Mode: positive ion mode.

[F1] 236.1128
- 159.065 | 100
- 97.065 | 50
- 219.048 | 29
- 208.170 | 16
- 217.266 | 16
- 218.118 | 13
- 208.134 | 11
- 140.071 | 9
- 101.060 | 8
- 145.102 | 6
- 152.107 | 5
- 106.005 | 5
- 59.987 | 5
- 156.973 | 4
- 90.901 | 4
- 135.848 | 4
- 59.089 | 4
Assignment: Tentative composition C9H18NO6+. It comes off at 18.2 min.
Candidates for C9H14O6 [M+NH4]+, with the chance of each: triacetin, CC(=O)OCC(COC(C)=O)OC(C)=O 0.34; other 0.66
Peak assignments: m/z 97.065 C6H9O+; m/z 101.060 C5H9O2+; m/z 159.065 C7H11O4+ loss of C2H7NO2

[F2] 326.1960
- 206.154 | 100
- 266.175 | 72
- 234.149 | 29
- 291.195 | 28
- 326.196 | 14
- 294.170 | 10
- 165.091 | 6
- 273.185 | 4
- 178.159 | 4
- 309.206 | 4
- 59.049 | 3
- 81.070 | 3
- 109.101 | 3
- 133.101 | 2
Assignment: Ion C17H28NO5+, likely [M+H]+ of C17H27NO5; structure open. It comes off at 18.2 min.
Peak assignments: m/z 165.091 C10H13O2+; m/z 206.154 C13H20NO+; m/z 234.149 C14H20NO2+ loss of C3H8O3; m/z 266.175 C15H24NO3+ loss of C2H4O2; m/z 294.170 C16H24NO4+ loss of CH4O; m/z 326.196 precursor

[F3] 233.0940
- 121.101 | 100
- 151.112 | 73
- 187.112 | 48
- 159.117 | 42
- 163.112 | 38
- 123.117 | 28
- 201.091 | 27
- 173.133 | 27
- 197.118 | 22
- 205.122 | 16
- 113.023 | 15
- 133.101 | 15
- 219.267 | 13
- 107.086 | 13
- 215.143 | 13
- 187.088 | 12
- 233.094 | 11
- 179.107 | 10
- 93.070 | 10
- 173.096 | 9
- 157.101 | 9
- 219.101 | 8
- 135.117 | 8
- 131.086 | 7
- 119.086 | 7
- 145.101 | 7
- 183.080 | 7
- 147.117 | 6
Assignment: Tentative composition C12H18KO2+. Another ion of the same compound would help confirm this. It comes off at 18.1 min.
Peak assignments: m/z 93.070 C7H9+; m/z 107.086 C8H11+; m/z 119.086 C9H11+; m/z 123.117 C9H15+; m/z 131.086 C10H11+; m/z 133.101 C10H13+ loss of C2H5KO2; m/z 135.117 C10H15+ loss of C2H3KO2; m/z 145.101 C11H13+ loss of CH5KO2; m/z 147.117 C11H15+ loss of CH3KO2; m/z 151.112 C10H15O+ loss of C2H3KO; m/z 157.101 C12H13+ loss of H5KO2; m/z 159.117 C12H15+ loss of H3KO2; m/z 163.112 C11H15O+ loss of CH3KO; m/z 179.107 C11H15O2+ loss of CH3K; m/z 187.088 C11H16K+ loss of CH2O2; m/z 233.094 precursor

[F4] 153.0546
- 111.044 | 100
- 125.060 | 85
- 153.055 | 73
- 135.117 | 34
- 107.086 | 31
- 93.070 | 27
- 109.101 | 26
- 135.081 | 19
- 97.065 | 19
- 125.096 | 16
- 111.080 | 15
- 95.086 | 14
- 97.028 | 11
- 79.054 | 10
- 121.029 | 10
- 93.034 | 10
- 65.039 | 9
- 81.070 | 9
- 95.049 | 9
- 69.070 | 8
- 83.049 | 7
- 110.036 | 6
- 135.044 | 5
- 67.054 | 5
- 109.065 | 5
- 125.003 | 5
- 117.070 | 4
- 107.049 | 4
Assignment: Ion C8H9O3+, likely [M+H]+ of C8H8O3; structure open. It comes off at 18.0 min.
Peak assignments: m/z 65.039 C5H5+ loss of C3H4O3; m/z 67.054 C5H7+ loss of C3H2O3; m/z 69.070 C5H9+ loss of C3O3; m/z 79.054 C6H7+ loss of C2H2O3; m/z 81.070 C6H9+ loss of C2O3; m/z 83.049 C5H7O+ loss of C3H2O2; m/z 93.034 C6H5O+ loss of C2H4O2; m/z 95.049 C6H7O+ loss of C2H2O2; m/z 97.028 C5H5O2+ loss of C3H4O; m/z 97.065 C6H9O+ loss of C2O2; m/z 109.065 C7H9O+ loss of CO2; m/z 111.044 C6H7O2+ loss of C2H2O; m/z 121.029 C7H5O2+ loss of CH4O; m/z 125.060 C7H9O2+ loss of CO; m/z 135.044 C8H7O2+ loss of H2O; m/z 153.055 precursor

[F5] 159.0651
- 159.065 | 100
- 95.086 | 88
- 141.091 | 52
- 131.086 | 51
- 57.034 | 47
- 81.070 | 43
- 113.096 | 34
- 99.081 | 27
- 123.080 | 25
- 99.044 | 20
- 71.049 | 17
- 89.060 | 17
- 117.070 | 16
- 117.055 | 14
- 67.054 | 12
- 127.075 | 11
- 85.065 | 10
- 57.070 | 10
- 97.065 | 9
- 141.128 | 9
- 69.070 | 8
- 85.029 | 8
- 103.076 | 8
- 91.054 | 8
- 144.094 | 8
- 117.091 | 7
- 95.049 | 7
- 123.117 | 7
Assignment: Ion C7H11O4+, likely [M+H]+ of C7H10O4; structure open. It comes off at 18.0 min.

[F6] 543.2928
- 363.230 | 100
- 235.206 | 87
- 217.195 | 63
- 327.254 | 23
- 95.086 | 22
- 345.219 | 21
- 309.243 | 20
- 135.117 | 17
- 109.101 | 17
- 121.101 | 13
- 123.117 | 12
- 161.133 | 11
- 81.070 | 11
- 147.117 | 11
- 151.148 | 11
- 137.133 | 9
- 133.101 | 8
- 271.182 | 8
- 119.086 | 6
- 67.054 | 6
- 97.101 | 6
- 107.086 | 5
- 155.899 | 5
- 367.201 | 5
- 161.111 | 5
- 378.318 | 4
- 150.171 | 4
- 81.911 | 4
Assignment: Losses from the precursor: C6H12O6 to 363.230. Candidate ion formulas, none certain: C24H48O11P+, score 0.87. Top candidate: [M+H]+ of C24H47O11P. If C24H48O11P+: fragments: 363.230 C18H36O5P+, 345.219 C18H34O4P+, 327.254 C19H35O4+, 309.243 C19H33O3+, 235.206 C16H27O+, 217.195 C16H25+, 161.133 C12H17+, 151.148 C11H19+, 147.117 C11H15+, 137.133 C10H17+, 135.117 C10H15+, 133.101 C10H13+, 123.117 C9H15+, 119.086 C9H11+, 109.101 C8H13+, 107.086 C8H11+, 97.101 C7H13+, 95.086 C7H11+, 81.070 C6H9+, 67.054 C5H7+. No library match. It comes off at 18.1 min.

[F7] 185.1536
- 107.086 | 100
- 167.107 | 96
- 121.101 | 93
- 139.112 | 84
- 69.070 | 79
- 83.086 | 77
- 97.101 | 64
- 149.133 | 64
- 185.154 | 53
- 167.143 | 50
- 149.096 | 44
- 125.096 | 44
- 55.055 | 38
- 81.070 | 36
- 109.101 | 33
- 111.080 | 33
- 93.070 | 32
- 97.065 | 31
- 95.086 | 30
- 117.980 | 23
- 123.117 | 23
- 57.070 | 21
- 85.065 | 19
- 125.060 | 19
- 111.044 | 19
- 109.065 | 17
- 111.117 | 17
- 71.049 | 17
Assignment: Tentatively delta-Undecalactone, CCCCCCC1CCCC(=O)O1 or a related isomer (C11H20O2, [M+H]+). It comes off at 18.0 min.
Candidates for C11H20O2 [M+H]+, with the chance of each: delta-Undecalactone, CCCCCCC1CCCC(=O)O1 0.19; CCCCCCC1(C)CCC(=O)O1 0.04; other 0.77
Peak assignments: m/z 55.055 C4H7+; m/z 57.070 C4H9+; m/z 69.070 C5H9+; m/z 71.049 C4H7O+; m/z 81.070 C6H9+; m/z 83.086 C6H11+; m/z 85.065 C5H9O+; m/z 93.070 C7H9+ loss of C4H12O2; m/z 95.086 C7H11+ loss of C4H10O2; m/z 97.065 C6H9O+ loss of C5H12O; m/z 97.101 C7H13+ loss of C4H8O2; m/z 107.086 C8H11+ loss of C3H10O2; m/z 109.101 C8H13+ loss of C3H8O2; m/z 111.080 C7H11O+ loss of C4H10O; m/z 111.117 C8H15+ loss of C3H6O2; m/z 123.117 C9H15+ loss of C2H6O2; m/z 125.096 C8H13O+ loss of C3H8O; m/z 139.112 C9H15O+ loss of C2H6O; m/z 149.133 C11H17+ loss of 2 H2O; m/z 167.143 C11H19O+ loss of H2O; m/z 185.154 precursor

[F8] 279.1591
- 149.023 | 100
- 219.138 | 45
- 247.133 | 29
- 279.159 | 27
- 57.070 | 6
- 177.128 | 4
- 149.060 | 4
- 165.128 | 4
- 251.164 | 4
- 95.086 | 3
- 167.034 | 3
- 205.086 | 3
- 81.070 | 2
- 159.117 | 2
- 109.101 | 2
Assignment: The ion is C16H23O4+. A better scan would help confirm this. It comes off at 18.0 min.
Peak assignments: m/z 57.070 C4H9+; m/z 149.023 C8H5O3+; m/z 177.128 C12H17O+; m/z 219.138 C14H19O2+ loss of C2H4O2; m/z 247.133 C15H19O3+ loss of CH4O; m/z 279.159 precursor

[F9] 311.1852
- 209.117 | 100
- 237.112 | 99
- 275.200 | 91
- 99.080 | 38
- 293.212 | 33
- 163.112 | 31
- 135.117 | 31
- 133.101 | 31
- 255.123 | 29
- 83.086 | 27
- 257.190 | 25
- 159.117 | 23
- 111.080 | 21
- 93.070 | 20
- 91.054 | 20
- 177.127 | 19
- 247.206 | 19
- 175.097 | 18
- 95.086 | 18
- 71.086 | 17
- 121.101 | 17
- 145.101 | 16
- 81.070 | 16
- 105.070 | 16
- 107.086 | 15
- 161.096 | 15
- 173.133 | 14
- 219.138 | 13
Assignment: Ion C17H27O5+, likely [M+H]+ of C17H26O5; structure open. A better scan would help confirm this. It comes off at 18.2 min.
Peak assignments: m/z 71.086 C5H11+; m/z 81.070 C6H9+; m/z 83.086 C6H11+; m/z 91.054 C7H7+; m/z 93.070 C7H9+; m/z 95.086 C7H11+; m/z 99.080 C6H11O+; m/z 105.070 C8H9+; m/z 107.086 C8H11+; m/z 111.080 C7H11O+; m/z 133.101 C10H13+; m/z 135.117 C10H15+; m/z 145.101 C11H13+; m/z 159.117 C12H15+; m/z 161.096 C11H13O+; m/z 163.112 C11H15O+; m/z 173.133 C13H17+; m/z 175.097 C8H15O4+; m/z 177.127 C12H17O+; m/z 209.117 C12H17O3+; m/z 219.138 C14H19O2+ loss of C3H8O3; m/z 237.112 C13H17O4+ loss of C4H10O; m/z 255.123 C13H19O5+ loss of C4H8

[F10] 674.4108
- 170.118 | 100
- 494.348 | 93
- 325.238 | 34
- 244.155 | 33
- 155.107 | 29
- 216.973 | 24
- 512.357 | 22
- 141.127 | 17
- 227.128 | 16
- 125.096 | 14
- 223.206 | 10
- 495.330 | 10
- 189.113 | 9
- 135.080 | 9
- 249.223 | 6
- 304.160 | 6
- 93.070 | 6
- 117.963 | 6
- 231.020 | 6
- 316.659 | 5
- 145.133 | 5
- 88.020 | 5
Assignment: Tentative composition C34H60NO12+. It comes off at 18.4 min.
Peak assignments: m/z 93.070 C7H9+; m/z 125.096 C8H13O+; m/z 135.080 C9H11O+; m/z 141.127 C9H17O+; m/z 155.107 C9H15O2+; m/z 170.118 C9H16NO2+; m/z 189.113 C9H17O4+; m/z 223.206 C15H27O+; m/z 227.128 C12H19O4+; m/z 244.155 C12H22NO4+; m/z 325.238 C19H33O4+; m/z 494.348 C28H48NO6+; m/z 512.357 C28H50NO7+

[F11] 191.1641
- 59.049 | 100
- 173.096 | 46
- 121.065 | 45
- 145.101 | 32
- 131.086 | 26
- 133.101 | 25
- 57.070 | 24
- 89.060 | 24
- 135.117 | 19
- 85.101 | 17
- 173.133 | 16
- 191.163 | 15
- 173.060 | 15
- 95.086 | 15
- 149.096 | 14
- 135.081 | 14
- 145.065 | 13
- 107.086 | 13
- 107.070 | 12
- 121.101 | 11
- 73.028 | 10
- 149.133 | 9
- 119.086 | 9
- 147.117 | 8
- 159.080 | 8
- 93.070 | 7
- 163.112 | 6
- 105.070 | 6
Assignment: Ion C10H23O3+, likely [M+H]+ of C10H22O3; structure open. It comes off at 18.0 min.

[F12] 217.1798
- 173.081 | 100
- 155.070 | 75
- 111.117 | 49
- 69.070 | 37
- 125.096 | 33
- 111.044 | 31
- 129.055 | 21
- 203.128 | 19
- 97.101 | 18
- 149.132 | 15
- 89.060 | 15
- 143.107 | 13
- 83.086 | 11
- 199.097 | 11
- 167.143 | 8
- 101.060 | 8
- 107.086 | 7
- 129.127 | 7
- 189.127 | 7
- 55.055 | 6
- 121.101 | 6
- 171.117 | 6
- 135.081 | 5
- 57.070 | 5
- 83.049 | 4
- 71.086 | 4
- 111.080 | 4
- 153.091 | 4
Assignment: Ion C12H25O3+, likely [M+H]+ of C12H24O3; structure open. It comes off at 18.2 min.

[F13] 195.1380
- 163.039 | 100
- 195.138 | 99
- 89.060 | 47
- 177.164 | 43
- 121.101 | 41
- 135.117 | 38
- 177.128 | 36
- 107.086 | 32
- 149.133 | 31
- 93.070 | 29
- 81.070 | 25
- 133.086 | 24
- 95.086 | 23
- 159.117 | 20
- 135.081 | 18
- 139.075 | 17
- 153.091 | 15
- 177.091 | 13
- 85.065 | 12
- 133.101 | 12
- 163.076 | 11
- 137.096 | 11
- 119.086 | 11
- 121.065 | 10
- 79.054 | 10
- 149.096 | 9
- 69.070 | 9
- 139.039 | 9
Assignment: The ion is C12H19O2+. It comes off at 18.0 min.
Peak assignments: m/z 69.070 C5H9+; m/z 79.054 C6H7+; m/z 81.070 C6H9+; m/z 85.065 C5H9O+; m/z 93.070 C7H9+; m/z 95.086 C7H11+; m/z 107.086 C8H11+ loss of C4H8O2; m/z 119.086 C9H11+ loss of C3H8O2; m/z 121.065 C8H9O+ loss of C4H10O; m/z 133.101 C10H13+ loss of C2H6O2; m/z 135.081 C9H11O+ loss of C3H8O; m/z 135.117 C10H15+ loss of C2H4O2; m/z 137.096 C9H13O+ loss of C3H6O; m/z 139.075 C8H11O2+ loss of C4H8; m/z 149.096 C10H13O+ loss of C2H6O; m/z 149.133 C11H17+ loss of CH2O2; m/z 153.091 C9H13O2+ loss of C3H6; m/z 159.117 C12H15+ loss of 2 H2O; m/z 177.128 C12H17O+ loss of H2O; m/z 195.138 precursor

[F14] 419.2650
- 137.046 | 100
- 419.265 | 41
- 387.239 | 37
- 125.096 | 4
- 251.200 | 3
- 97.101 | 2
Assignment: Ion C22H35N4O4+, likely [M+H]+ of C22H34N4O4; structure open. It comes off at 18.3 min.
Peak assignments: m/z 137.046 C5H5N4O+; m/z 387.239 C21H31N4O3+ loss of CH4O; m/z 419.265 precursor

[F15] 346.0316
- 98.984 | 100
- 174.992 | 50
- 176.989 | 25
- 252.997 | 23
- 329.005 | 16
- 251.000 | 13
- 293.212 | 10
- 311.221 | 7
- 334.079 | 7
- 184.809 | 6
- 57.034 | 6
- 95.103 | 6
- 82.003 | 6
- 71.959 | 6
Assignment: Losses from the precursor: NH3 to 329.005. By mass alone: 57.034 C3H5O+. No confident formula. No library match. It comes off at 18.4 min.

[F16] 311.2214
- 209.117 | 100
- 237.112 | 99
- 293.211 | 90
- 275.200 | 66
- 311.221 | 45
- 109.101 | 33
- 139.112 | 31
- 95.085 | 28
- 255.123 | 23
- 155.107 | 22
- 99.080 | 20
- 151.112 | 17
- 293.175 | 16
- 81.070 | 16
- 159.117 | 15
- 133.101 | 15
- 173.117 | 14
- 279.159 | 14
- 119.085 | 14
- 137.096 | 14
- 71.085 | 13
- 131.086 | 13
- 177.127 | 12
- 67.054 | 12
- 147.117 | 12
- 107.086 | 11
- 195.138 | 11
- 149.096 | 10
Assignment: The ion is C18H31O4+. A better scan would help confirm this. It comes off at 18.2 min.
Peak assignments: m/z 67.054 C5H7+; m/z 71.085 C5H11+; m/z 81.070 C6H9+; m/z 95.085 C7H11+; m/z 99.080 C6H11O+; m/z 107.086 C8H11+; m/z 109.101 C8H13+; m/z 119.085 C9H11+; m/z 131.086 C10H11+; m/z 133.101 C10H13+; m/z 137.096 C9H13O+; m/z 139.112 C9H15O+; m/z 147.117 C11H15+; m/z 149.096 C10H13O+; m/z 151.112 C10H15O+; m/z 155.107 C9H15O2+; m/z 159.117 C12H15+; m/z 173.117 C9H17O3+; m/z 177.127 C12H17O+; m/z 195.138 C12H19O2+; m/z 209.117 C12H17O3+; m/z 275.200 C18H27O2+ loss of 2 H2O; m/z 293.211 C18H29O3+ loss of H2O; m/z 311.221 precursor

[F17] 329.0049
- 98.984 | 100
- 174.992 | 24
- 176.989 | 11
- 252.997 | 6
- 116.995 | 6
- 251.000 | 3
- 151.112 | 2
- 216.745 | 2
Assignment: Candidate ion formulas, none certain: C6H11N4O8P2+, score 0.09. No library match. It comes off at 18.4 min.

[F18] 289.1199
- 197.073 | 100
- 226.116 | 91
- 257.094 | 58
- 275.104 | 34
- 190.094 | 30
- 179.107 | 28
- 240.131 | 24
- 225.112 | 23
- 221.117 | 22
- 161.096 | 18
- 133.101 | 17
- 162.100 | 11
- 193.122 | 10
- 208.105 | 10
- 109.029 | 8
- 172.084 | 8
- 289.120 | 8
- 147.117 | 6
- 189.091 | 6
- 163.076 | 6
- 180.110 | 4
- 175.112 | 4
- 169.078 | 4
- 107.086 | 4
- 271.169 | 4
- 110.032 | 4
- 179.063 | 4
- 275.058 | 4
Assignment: Tentatively COC(=O)C(CCCCCl)(C(=O)OC)C1=CCCC1 or a related isomer (C14H21ClO4, [M+H]+). It comes off at 18.3 min.
Candidates for C14H21ClO4 [M+H]+, with the chance of each: COC(=O)C(CCCCCl)(C(=O)OC)C1=CCCC1 0.10; other 0.90
Peak assignments: m/z 109.029 C6H5O2+; m/z 133.101 C10H13+; m/z 147.117 C11H15+; m/z 161.096 C11H13O+; m/z 169.078 C10H14Cl+; m/z 175.112 C12H15O+; m/z 179.107 C11H15O2+; m/z 189.091 C12H13O2+; m/z 193.122 C12H17O2+ loss of C2H5ClO2; m/z 197.073 C11H14ClO+ loss of C3H8O3; m/z 221.117 C13H17O3+ loss of CH5ClO; m/z 225.112 C12H17O4+ loss of C2H5Cl; m/z 257.094 C13H18ClO3+ loss of CH4O; m/z 275.104 C13H20ClO4+ loss of CH2; m/z 289.120 precursor

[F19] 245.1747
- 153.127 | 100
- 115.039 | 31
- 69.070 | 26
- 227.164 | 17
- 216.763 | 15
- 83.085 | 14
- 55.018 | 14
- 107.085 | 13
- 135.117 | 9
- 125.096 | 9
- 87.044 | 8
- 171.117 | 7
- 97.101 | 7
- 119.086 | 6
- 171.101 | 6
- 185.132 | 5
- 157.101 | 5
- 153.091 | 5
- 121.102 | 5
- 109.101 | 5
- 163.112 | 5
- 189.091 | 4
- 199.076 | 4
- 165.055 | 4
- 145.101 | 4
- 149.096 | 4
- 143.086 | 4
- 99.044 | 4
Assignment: A weak lead: MG 10:1, C13H24O4, [M+H]+. It comes off at 18.2 min.
Peak assignments: m/z 55.018 C3H3O+; m/z 69.070 C5H9+; m/z 83.085 C6H11+; m/z 87.044 C4H7O2+; m/z 97.101 C7H13+; m/z 99.044 C5H7O2+; m/z 107.085 C8H11+; m/z 109.101 C8H13+; m/z 115.039 C5H7O3+; m/z 119.086 C9H11+; m/z 125.096 C8H13O+; m/z 135.117 C10H15+; m/z 143.086 C11H11+; m/z 145.101 C11H13+; m/z 149.096 C10H13O+ loss of C3H12O3; m/z 153.127 C10H17O+ loss of C3H8O3; m/z 157.101 C12H13+ loss of CH12O4; m/z 163.112 C11H15O+ loss of C2H10O3; m/z 171.101 C9H15O3+ loss of C4H10O; m/z 227.164 C13H23O3+ loss of H2O

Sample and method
Source given for the study: environmental samples
Sample metadata: method: laboratory 24; extract: PPL solid-phase extraction; material: algae extract
Data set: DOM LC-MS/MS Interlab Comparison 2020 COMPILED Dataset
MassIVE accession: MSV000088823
